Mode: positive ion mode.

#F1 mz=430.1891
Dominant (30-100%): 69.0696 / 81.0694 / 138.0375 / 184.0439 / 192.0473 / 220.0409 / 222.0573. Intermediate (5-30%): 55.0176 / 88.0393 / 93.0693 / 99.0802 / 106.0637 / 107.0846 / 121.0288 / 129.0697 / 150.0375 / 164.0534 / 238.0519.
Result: Ranked ion formulas (unconfirmed): C20H32NO7S+ (95% of fragment height). Assuming C20H32NO7S+: main product ions: 238.0519 C11H12NO3S+, 222.0573 C11H12NO2S+, 220.0409 C11H10NO2S+, 192.0473 C10H10NOS+, 184.0439 C4H10NO7+, 164.0534 C9H10NS+, 150.0375 C8H8NS+, 129.0697 C10H9+, 121.0288 C7H5O2+, 107.0846 C8H11+, 99.0802 C6H11O+, 93.0693 C7H9+, 81.0694 C6H9+, 69.0696 C5H9+, 55.0176 C3H3O+. tR 1.3 min.

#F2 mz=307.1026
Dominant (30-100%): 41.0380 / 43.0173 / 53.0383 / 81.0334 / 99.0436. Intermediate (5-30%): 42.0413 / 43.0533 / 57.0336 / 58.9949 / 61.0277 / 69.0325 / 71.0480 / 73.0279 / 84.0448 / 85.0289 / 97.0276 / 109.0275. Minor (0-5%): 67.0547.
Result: Ion formula C12H19O9+; adduct and structure open. This scan alone may not settle the call. tR 1.4 min.
Assigned peaks: 109.0275 C6H5O2+; 99.0436 C5H7O2+; 97.0276 C5H5O2+; 85.0289 C4H5O2+; 81.0334 C5H5O+; 73.0279 C3H5O2+; 71.0480 C4H7O+; 69.0325 C4H5O+; 67.0547 C5H7+; 61.0277 C2H5O2+; 57.0336 C3H5O+; 53.0383 C4H5+; 43.0533 C3H7+; 43.0173 C2H3O+; 41.0380 C3H5+
Candidates, with the chance of each: CC(O)(CC(=O)O)CC(=O)OCC1OC(O)C(O)C(O)C1O as [M+H-H2O]+ 30%; OCC1=CC(O)C(O)C(OC2C(CO)OC(O)C(O)C2O)O1 as [M+H-H2O]+ 4%; CC(=O)OCC1OC(OC2COC(=O)C2)C(O)C(O)C1O as [M+H]+ (in silico) 3%; not listed 63%

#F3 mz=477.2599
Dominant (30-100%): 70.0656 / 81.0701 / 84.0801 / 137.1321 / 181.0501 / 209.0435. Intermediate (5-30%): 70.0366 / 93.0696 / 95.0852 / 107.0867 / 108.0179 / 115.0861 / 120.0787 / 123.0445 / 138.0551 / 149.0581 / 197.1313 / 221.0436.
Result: Small ions: 138.0551 C7H8NO2+, 137.1321 C10H17+, 123.0445 C7H7O2+, 115.0861 C5H11N2O+, 95.0852 C7H11+, 93.0696 C7H9+, 84.0801 C5H10N+, 81.0701 C6H9+, 70.0656 C4H8N+. Possible markers: 84.0801 (lysine or pipecolate immonium), 70.0656 (proline immonium). tR 1.6 min.

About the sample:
Organism or sample type: Thapsia garganica
Preparation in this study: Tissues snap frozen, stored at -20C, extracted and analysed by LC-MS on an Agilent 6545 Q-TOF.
Project: Thapsia Chemical Defense
